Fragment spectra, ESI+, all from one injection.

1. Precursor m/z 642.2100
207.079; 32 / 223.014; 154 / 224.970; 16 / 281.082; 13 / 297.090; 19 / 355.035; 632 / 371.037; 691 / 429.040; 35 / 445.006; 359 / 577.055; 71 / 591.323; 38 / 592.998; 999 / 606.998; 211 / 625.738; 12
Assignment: Reads as siloxane background ion. This scan alone may not settle the call. It comes off at 12.9 min.

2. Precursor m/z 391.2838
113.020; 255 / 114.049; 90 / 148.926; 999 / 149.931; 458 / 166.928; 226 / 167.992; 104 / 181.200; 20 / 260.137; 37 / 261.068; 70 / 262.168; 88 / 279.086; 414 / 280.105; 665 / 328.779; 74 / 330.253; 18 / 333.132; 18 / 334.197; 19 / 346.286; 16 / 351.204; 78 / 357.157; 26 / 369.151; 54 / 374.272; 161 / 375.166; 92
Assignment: Tentative composition C24H39O4+. This scan alone may not settle the call. Some main peaks are unassigned, so the spectrum may be mixed. It comes off at 12.7 min.

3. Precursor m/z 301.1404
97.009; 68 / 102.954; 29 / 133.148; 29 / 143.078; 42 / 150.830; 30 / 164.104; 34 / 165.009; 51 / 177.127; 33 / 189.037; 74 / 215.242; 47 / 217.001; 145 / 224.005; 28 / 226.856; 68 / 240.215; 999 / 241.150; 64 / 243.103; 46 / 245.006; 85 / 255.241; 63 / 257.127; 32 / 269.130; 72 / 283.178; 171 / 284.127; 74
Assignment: Composition C16H22NaO4+; not identified further. Another ion of the same compound would help confirm this. It comes off at 12.8 min.

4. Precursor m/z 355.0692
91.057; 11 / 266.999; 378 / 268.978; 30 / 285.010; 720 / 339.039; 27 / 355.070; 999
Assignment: Reads as siloxane background ion. It comes off at 13.5 min.

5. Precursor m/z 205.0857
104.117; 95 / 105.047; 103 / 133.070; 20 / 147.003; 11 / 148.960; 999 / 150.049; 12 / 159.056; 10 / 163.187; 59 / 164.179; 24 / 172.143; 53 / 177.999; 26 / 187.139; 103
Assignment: Composition C12H13O3+; not identified further. This scan alone may not settle the call. Some main peaks are unassigned, so the spectrum may be mixed. It comes off at 13.4 min.

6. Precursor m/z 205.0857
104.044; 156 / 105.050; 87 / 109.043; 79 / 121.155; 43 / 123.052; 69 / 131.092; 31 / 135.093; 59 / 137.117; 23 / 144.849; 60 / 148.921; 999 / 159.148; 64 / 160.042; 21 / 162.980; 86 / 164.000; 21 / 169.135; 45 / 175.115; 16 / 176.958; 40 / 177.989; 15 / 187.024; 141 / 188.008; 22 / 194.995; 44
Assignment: Tentative composition C12H13O3+. This scan alone may not settle the call. Some main peaks are unassigned, so the spectrum may be mixed. It comes off at 13.0 min.

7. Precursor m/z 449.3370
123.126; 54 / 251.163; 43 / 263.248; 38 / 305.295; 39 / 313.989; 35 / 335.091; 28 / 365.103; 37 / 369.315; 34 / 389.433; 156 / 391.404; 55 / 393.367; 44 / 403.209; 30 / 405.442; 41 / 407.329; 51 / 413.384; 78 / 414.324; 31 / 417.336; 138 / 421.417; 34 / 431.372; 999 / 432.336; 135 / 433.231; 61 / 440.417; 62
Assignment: Tentative composition C26H45N2O4+. This scan alone may not settle the call. Some main peaks are unassigned, so the spectrum may be mixed. It comes off at 12.3 min.

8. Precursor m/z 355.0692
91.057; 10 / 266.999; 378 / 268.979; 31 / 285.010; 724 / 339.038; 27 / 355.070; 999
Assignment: Reads as siloxane background ion. It comes off at 13.0 min.

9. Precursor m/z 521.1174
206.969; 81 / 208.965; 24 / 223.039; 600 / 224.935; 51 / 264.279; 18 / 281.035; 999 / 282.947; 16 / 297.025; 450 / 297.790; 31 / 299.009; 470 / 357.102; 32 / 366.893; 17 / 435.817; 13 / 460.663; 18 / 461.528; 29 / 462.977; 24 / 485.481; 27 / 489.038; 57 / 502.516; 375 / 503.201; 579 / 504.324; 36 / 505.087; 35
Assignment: Tentative composition C26H26BrN4O3+. It comes off at 12.2 min.

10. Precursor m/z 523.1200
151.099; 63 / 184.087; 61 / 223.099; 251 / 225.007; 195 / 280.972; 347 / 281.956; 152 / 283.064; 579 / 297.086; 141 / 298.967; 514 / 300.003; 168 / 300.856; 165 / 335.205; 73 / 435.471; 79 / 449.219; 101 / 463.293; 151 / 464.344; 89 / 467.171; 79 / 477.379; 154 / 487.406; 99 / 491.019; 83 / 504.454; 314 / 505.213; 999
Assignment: Tentative composition C25H24NaO11+. Some main peaks are unassigned, so the spectrum may be mixed. It comes off at 12.3 min.

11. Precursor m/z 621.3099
117.010; 170 / 147.021; 14 = C5H8O3P+ / 147.117; 16 = C11H15+ / 184.074; 6 / 307.110; 20 = C16H20O4P+ / 321.029; 35 = C11H15O7P2+ / 359.140; 12 = C20H24O4P+ / 363.172; 45 = C20H28O4P+ / 377.091; 112 = C15H23O7P2+ / 397.061; 8 = C17H19O7P2+ / 419.235; 5 / 433.154; 18 = C19H31O7P2+ / 453.123; 24 = C21H27O7P2+ / 453.258; 6 / 479.175; 39 = C24H33O6P2+ / 509.185; 123 = C25H35O7P2+ / 535.237; 84 = C28H41O6P2+ / 565.248; 168 = C29H43O7P2+ / 591.300; 34 = C32H49O6P2+ / 621.310; 999 = precursor
Assignment: C33H51O7P2+; most likely C33H50O7P2 as [M+H]+. No structure assigned. Likely class: Benzene and substituted derivatives. This scan alone may not settle the call. It comes off at 12.9 min.
Ranked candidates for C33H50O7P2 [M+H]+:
CC(C)(C)c1ccc(OP2OCC3(CO2)COP(=O)(Oc2ccc(C(C)(C)C)cc2C(C)(C)C)OC3)c(C(C)(C)C)c1, p=0.29
CC(C)(C)c1ccc(OP2(=O)OCC3(CO2)COP(=O)(c2ccc(C(C)(C)C)cc2C(C)(C)C)OC3)c(C(C)(C)C)c1 (in silico), p=0.03
something else, p=0.68

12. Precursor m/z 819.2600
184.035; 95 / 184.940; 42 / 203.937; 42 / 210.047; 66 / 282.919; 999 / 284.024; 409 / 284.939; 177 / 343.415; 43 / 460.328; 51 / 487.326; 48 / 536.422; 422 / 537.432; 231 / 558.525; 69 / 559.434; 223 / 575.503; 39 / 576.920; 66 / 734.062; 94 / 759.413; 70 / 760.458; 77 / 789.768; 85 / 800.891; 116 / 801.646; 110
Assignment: Tentative composition C44H44NaO14+. It comes off at 13.7 min.

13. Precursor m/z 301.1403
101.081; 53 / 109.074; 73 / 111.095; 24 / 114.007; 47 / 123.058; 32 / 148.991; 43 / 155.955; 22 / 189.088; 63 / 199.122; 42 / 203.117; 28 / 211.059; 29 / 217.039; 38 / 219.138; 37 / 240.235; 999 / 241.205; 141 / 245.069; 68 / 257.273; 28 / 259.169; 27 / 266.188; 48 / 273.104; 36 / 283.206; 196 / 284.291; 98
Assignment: Tentative composition C16H22NaO4+. This scan alone may not settle the call. It comes off at 12.4 min.

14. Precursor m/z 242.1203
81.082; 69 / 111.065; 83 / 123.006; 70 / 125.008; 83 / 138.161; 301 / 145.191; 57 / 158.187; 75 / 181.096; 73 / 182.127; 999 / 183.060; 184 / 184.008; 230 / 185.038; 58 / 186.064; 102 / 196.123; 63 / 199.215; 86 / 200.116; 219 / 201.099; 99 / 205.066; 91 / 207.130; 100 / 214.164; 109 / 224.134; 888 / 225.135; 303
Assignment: Tentative composition C12H20NO2S+. This scan alone may not settle the call. Some main peaks are unassigned, so the spectrum may be mixed. It comes off at 12.3 min.

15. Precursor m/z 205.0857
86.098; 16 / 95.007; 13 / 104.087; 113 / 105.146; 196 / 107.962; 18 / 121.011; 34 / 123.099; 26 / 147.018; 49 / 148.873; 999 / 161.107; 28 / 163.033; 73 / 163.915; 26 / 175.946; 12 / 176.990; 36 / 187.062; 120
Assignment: Tentative composition C12H13O3+. This scan alone may not settle the call. Some main peaks are unassigned, so the spectrum may be mixed. It comes off at 12.6 min.

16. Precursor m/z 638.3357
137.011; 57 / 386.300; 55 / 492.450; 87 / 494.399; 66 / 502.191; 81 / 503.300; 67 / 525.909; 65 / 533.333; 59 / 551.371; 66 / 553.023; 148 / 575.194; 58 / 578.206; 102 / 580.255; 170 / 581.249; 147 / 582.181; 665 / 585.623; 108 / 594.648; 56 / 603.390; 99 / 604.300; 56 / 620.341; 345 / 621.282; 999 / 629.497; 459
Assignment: Tentative composition C33H54NO7P2+. Another ion of the same compound would help confirm this. Some main peaks are unassigned, so the spectrum may be mixed. It comes off at 12.1 min.

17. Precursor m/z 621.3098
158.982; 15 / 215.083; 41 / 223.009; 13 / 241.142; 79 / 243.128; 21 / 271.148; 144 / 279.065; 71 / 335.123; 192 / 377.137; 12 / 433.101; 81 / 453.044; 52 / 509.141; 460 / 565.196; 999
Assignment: Composition C33H51O7P2+; not identified further. This scan alone may not settle the call. Some main peaks are unassigned, so the spectrum may be mixed. It comes off at 12.0 min.

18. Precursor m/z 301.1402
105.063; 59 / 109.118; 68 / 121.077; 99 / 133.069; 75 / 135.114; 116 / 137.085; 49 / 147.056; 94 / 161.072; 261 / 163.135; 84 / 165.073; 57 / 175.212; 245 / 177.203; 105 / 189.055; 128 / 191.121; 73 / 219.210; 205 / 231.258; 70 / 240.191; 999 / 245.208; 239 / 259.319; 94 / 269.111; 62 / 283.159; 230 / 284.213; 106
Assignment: Composition C16H22NaO4+; not identified further. This scan alone may not settle the call. Some main peaks are unassigned, so the spectrum may be mixed. It comes off at 12.0 min.

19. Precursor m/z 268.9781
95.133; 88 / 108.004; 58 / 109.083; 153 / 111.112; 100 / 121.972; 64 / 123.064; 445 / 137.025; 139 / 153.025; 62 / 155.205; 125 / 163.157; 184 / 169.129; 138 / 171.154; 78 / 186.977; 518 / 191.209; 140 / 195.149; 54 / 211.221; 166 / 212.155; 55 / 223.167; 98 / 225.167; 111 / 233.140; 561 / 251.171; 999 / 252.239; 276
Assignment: Reads as inorganic or metal-containing ion. This scan alone may not settle the call. It comes off at 13.1 min.

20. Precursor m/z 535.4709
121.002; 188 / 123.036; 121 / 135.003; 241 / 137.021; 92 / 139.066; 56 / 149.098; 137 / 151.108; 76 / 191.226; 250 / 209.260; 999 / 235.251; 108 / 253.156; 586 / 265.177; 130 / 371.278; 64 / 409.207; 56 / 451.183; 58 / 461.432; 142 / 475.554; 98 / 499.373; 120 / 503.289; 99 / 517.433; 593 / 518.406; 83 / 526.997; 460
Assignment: Composition C34H63O4+; not identified further. This scan alone may not settle the call. Some main peaks are unassigned, so the spectrum may be mixed. It comes off at 13.6 min.

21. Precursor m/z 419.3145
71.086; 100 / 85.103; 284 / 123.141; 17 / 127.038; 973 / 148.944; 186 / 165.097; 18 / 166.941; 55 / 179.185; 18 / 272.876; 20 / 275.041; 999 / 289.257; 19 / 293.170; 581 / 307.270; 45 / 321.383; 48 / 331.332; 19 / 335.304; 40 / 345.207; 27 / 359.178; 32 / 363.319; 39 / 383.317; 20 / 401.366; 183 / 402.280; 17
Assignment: C26H43O4+; most likely C26H42O4 as [M+H]+. No structure assigned. Some main peaks are unassigned, so the spectrum may be mixed. It comes off at 13.3 min.

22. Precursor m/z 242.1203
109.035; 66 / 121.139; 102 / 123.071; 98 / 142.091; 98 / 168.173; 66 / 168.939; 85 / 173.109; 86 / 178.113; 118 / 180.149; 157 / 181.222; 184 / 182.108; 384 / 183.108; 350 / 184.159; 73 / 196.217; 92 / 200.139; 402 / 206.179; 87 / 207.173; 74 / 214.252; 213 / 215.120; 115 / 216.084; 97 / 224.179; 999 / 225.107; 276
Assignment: Tentative composition C12H20NO2S+. This scan alone may not settle the call. Some main peaks are unassigned, so the spectrum may be mixed. It comes off at 12.9 min.

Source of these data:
Acquired on: LTQ Velos ETD
Study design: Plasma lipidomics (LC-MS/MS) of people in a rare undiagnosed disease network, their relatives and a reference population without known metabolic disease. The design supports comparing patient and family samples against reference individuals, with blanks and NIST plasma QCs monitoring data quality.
Run type: pooled QC
Method: LC-MS/MS lipidomics positive mode
Project: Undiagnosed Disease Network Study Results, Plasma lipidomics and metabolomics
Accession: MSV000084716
